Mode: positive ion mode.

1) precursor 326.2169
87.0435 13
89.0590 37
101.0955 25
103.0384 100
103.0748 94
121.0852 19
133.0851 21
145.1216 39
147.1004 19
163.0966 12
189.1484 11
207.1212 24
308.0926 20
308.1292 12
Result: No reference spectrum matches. Tentative formulas, best first: C14H32NO7+ (71% of fragment height). By mass alone: 147.1004 C7H15O3+, 145.1216 C8H17O2+, 133.0851 C6H13O3+, 121.0852 C5H13O3+, 103.0748 C5H11O2+, 103.0384 C4H7O3+, 101.0955 C6H13O+, 89.0590 C4H9O2+. Possible markers: 133.0851 (polyethylene glycol unit), 89.0590 (polyethylene glycol unit). Retention time: 5.4 min.

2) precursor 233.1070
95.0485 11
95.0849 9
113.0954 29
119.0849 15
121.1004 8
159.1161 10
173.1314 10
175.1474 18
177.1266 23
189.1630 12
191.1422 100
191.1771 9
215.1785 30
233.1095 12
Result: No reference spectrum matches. No confident formula. By mass alone: 173.1314 C13H17+, 159.1161 C12H15+, 121.1004 C9H13+, 119.0849 C9H11+, 95.0849 C7H11+. Retention time: 10.2 min.

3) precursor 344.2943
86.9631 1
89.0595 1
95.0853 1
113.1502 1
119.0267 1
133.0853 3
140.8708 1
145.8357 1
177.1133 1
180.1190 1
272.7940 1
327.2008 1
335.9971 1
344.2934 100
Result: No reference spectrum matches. No confident formula. By mass alone: 133.0853 C6H13O3+, 95.0853 C7H11+, 89.0595 C4H9O2+. Possible markers: 133.0853 (polyethylene glycol unit), 89.0595 (polyethylene glycol unit). Retention time: 11.5 min.

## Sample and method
Source given for the study: environmental samples
Instrument: LTQ Orbitrap Elite
Material: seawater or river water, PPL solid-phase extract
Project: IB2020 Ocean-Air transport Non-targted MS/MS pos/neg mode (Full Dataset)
